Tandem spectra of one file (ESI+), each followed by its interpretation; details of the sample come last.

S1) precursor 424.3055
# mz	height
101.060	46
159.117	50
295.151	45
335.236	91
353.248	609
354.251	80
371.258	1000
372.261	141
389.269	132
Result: Losses from the precursor: H2O + NH3 to 389.269. [M+NH4]+ of C24H38O5; probably 3-alpha-7-beta-12-keto, CC(CCC(=O)O)C1CCC2C3C(O)CC4CC(O)CCC4(C)C3CC(=O)C12C or a near isomer. (p = 0.82). Retention time: 4.8 min.
Candidates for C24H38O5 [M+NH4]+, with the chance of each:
  3-alpha-7-beta-12-keto, CC(CCC(=O)O)C1CCC2C3C(O)CC4CC(O)CCC4(C)C3CC(=O)C12C 28%
  CC(CCC(=O)O)C1CCC2C3C(=O)C(O)C4CC(O)CCC4(C)C3CCC12C 5%
  3alpha,12beta-Dihydroxy-11-oxo-5beta-cholan-24-oic Acid, CC(CCC(=O)O)C1CCC2C3CCC4CC(O)CCC4(C)C3C(=O)C(O)C12C 4%
  CC(CCC(=O)O)C1CCC2C3OC(=O)CC4CC(O)CCC4(C)C3CCC12C 3%
  CC(CCC(=O)O)C1CC(=O)C2C3CCC4CC(O)CCC4(C)C3CC(O)C12C 3%
  other 57%

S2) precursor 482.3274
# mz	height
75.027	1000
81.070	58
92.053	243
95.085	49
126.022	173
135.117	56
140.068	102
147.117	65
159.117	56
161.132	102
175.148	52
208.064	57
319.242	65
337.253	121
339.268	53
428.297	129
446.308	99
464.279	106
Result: Losses from the precursor: 3 H2O to 428.297. [M+H]+ of C27H47NO4S; best candidate, uncertain: CSCCNC(=O)CCC(C)C1CCC2C3C(O)C(O)C4CC(O)CCC4(C)C3CCC12C. (p = 0.55). Retention time: 4.7 min.
Candidates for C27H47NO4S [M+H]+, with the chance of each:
  CSCCNC(=O)CCC(C)C1CCC2C3C(O)C(O)C4CC(O)CCC4(C)C3CCC12C 55%
  CSCCNC(=O)CCC(C)C1CCC2C3C(O)CC4CC(O)CCC4(C)C3CC(O)C12C 17%
  other 28%

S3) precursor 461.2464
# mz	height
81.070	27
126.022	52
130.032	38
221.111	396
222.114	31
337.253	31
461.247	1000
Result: Small ions: 81.070 C6H9+. Tentative formulas, best first: C25H37N2O4S+ (82% of fragment height). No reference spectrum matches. Retention time: 4.8 min.

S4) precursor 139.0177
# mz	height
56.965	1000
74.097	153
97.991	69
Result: Reads as inorganic or metal-containing ion. (p = 0.80). Retention time: 5.0 min.

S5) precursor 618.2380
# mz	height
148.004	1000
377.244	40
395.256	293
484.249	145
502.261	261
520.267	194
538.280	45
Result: [M+Na]+ of C26H45NO10S2; a weak lead is 3-Sulfocholyltaurine, CC(CCC(=O)NCCS(=O)(=O)O)C1CCC2C3C(O)CC4CC(OS(=O)(=O)O)CCC4(C)C3CC(O)C12C or something close to it. (p = 0.52). Retention time: 4.8 min.
Candidates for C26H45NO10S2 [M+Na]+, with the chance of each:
  3-Sulfocholyltaurine, CC(CCC(=O)NCCS(=O)(=O)O)C1CCC2C3C(O)CC4CC(OS(=O)(=O)O)CCC4(C)C3CC(O)C12C 14%
  CC(CCC(=O)NCCS(=O)(=O)O)C1CCC2C3C(OS(=O)(=O)O)CC4CC(O)CCC4(C)C3CC(O)C12C 9%
  CC(CCC(=O)NCCS(=O)(=O)O)C1CCC2C3C(OS(=O)(=O)O)C(O)C4CC(O)CCC4(C)C3CCC12C 7%
  other 70%

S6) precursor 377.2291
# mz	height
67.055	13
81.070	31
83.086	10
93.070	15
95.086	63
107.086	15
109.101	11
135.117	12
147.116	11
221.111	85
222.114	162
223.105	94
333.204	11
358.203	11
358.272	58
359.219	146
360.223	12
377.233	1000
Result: Losses from the precursor: H2O to 359.219. Small ions: 147.116 C11H15+, 135.117 C10H15+, 109.101 C8H13+, 107.086 C8H11+, 95.086 C7H11+, 93.070 C7H9+, 81.070 C6H9+, 67.055 C5H7+. Formula: undetermined. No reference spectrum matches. Retention time: 4.7 min.

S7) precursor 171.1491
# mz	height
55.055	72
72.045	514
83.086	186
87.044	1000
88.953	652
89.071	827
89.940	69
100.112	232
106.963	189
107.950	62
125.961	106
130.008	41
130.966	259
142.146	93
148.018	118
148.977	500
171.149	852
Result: C9H19N2O+; most likely C9H18N2O as [M+H]+. No structure assigned. Much of the strong signal is not assigned to this ion. Retention time: 5.0 min.

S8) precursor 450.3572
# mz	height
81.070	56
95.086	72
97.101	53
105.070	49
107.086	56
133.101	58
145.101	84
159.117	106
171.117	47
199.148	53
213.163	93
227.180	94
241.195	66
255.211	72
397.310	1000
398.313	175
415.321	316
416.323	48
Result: Losses from the precursor: H2O + NH3 to 415.321. C27H48NO4+; most likely C27H44O4 as [M+NH4]+. No structure assigned. Likely class: Steroids and steroid derivatives. (p = 0.90). Retention time: 5.0 min.
Candidates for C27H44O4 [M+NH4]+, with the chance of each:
  3beta,7alpha-Dihydroxy-5-cholestenoate, CC(CCCC(C)C1CCC2C3C(O)C=C4CC(O)CCC4(C)C3CCC12C)C(=O)O 17%
  CC(CCCC(C)C1CCC2C3=CCC4CC(O)CCC4(C)C3CC(O)C21C)C(=O)O (in silico) 3%
  other 80%

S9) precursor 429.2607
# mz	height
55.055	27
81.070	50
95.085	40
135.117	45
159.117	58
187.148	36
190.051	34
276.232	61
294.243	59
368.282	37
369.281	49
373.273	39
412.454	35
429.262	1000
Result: C24H38NaO5+; most likely C24H38O5 as [M+Na]+. No structure assigned. This scan alone may not settle the call. (p = 0.89). Retention time: 4.8 min.
Candidates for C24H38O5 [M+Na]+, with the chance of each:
  3-Dehydrocholic acid, CC(CCC(=O)O)C1CCC2C3C(O)CC4CC(=O)CCC4(C)C3CC(O)C12C 21%
  3alpha,6beta,7beta-Trihydroxy-5beta-chol-22-en-24-oic Acid, CC(C=CC(=O)O)C1CCC2C3C(O)C(O)C4CC(O)CCC4(C)C3CCC12C 5%
  other 74%

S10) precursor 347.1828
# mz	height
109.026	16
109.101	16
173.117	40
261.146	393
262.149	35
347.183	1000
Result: C18H28NaO5+; most likely C18H28O5 as [M+Na]+. No structure assigned. This scan alone may not settle the call. (p = 0.78). Retention time: 4.9 min.

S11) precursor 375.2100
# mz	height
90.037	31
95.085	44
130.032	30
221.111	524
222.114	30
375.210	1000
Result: Small ions: 95.085 C7H11+. Tentative formulas, best first: C21H31N2O2S+ (86% of fragment height). If right, neutral C21H30N2O2S, [M+H]+. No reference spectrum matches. Retention time: 4.8 min.

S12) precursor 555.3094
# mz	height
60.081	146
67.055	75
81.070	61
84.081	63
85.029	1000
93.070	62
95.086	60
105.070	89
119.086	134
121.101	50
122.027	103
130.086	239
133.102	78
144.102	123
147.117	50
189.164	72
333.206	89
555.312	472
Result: Small ions: 144.102 C7H14NO2+, 133.102 C10H13+, 130.086 C6H12NO2+, 119.086 C9H11+, 105.070 C8H9+, 85.029 C4H5O2+, 67.055 C5H7+, 60.081 C3H10N+. Commonly read as 85.029 (the acylcarnitine marker), though other structures fit. Tentative formulas, best first: C28H47N2O7S+ (100% of fragment height). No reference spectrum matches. Retention time: 5.0 min.

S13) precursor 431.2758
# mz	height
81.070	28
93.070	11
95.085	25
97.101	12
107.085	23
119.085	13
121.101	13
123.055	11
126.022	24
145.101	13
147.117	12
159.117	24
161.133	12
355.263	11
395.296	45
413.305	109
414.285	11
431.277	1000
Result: Composition C24H40NaO5+; not identified further. (p = 0.94). Retention time: 5.0 min.

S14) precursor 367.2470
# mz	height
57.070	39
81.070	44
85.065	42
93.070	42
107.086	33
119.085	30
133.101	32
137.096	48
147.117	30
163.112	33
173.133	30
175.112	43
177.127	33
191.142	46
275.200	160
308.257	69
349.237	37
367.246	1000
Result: Losses from the precursor: H2O to 349.237. Tentatively the lipid MG 18:4;O (C21H34O5, [M+H]+). (p = 0.67). Retention time: 4.9 min.

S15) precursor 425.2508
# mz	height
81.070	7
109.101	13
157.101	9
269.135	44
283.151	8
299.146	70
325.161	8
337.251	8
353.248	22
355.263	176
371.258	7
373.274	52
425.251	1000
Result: Small ions: 109.101 C8H13+. Tentative formulas, best first: C27H37O2S+ (81% of fragment height). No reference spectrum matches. Retention time: 5.0 min.

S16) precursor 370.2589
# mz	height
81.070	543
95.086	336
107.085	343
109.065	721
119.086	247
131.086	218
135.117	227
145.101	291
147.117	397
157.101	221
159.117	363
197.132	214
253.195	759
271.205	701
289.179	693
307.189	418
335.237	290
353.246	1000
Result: Ion formula probably C20H36NO5+. The call may need more than this one scan. (p = 0.58). Retention time: 4.9 min.
Candidates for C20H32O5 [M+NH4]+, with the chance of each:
  Prostaglandin E2, CCCCCC(O)C=CC1C(O)CC(=O)C1CC=CCCCC(=O)O 15%
  PGI2, CCCCCC(O)C=CC1C(O)CC2OC(=CCCCC(=O)O)CC21 12%
  Prostaglandin H2, CCCCCC(O)C=CC1C2CC(OO2)C1CC=CCCCC(=O)O 7%
  CCCCCC(O)C=CC1C(O)CC2COC(=CCCCC(=O)O)C21 4%
  Thromboxane A2, CCCCCC(O)C=CC1OC2CC(O2)C1CC=CCCCC(=O)O 3%
  other 59%

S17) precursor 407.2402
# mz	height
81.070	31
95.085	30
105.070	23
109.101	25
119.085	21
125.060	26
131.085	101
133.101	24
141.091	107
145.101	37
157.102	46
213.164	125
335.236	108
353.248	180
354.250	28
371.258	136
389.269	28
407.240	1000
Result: Small ions: 157.102 C12H13+, 145.101 C11H13+, 141.091 C8H13O2+, 131.085 C10H11+, 125.060 C7H9O2+, 109.101 C8H13+, 95.085 C7H11+, 81.070 C6H9+. Formula: undetermined. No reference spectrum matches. Retention time: 4.9 min.

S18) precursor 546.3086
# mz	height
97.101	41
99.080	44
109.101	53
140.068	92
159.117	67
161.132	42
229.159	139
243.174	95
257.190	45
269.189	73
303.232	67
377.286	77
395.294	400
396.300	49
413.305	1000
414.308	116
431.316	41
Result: Ion formula probably C27H48NO8S+. Retention time: 4.9 min.

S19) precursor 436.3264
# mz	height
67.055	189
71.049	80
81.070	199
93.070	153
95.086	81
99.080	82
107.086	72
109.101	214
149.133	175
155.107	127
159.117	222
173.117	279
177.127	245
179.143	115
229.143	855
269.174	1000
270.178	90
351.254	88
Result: C22H46NO7+; most likely C22H42O7 as [M+NH4]+. No structure assigned. (p = 0.76). Retention time: 4.7 min.

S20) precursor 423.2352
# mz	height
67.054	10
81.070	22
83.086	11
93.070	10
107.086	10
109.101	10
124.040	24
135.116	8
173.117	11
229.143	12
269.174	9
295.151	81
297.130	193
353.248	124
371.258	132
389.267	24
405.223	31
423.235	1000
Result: Tentatively the lipid MG 18:3;O3 (C21H36O7, [M+Na]+). This ion alone may not settle the call. (p = 0.51). Retention time: 4.8 min.

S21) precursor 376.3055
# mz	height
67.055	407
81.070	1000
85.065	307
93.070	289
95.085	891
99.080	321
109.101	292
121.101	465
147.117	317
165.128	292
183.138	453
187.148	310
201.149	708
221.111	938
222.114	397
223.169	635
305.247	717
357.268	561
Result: C20H42NO5+; most likely C20H38O5 as [M+NH4]+. No structure assigned. (p = 0.76). Retention time: 5.0 min.

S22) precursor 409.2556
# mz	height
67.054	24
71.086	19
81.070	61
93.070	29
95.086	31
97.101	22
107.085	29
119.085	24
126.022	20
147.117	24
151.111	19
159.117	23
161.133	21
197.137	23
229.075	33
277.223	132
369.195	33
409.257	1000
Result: Small ions: 159.117 C12H15+, 147.117 C11H15+, 119.085 C9H11+, 107.085 C8H11+, 95.086 C7H11+, 93.070 C7H9+, 81.070 C6H9+, 67.054 C5H7+. Formula: undetermined. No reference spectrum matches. Retention time: 4.8 min.

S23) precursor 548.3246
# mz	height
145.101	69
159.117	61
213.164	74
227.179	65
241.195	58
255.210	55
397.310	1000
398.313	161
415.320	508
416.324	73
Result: C27H50NO8S+; most likely C27H46O8S as [M+NH4]+. No structure assigned. Retention time: 5.0 min.

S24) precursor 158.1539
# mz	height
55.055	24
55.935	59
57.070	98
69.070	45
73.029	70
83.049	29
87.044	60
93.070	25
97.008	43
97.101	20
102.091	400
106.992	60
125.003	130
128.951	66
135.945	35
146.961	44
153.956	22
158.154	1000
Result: Losses from the precursor: C4H8 to 102.091. C9H20NO+; most likely C9H19NO as [M+H]+. No structure assigned. (p = 0.86). Retention time: 4.8 min.
Candidates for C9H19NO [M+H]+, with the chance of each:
  3-methyl-N-(2-methylpropyl)butanamide, CC(C)CNC(=O)CC(C)C 6%
  N-(2-methylpropyl)pentanamide, CCCCC(=O)NCC(C)C 6%
  N,N-dibutylformamide, CCCCN(C=O)CCCC 5%
  other 83%

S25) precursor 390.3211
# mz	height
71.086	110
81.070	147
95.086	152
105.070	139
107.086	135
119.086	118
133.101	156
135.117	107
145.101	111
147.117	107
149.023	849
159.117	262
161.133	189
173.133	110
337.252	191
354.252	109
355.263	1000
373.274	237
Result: Composition C21H44NO5+; not identified further. This scan alone may not settle the call. Retention time: 5.0 min.

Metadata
Species: Mus musculus
Mass spectrometer: Q Exactive
Preparation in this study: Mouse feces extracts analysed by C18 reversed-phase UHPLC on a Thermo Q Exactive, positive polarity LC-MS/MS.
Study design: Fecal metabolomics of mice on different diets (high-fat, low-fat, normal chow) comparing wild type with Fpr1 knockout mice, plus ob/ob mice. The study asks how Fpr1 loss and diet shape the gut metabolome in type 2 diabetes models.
Sample metadata: medium: high-fat diet; material: feces
Title: SEED - Fpr1
Accession: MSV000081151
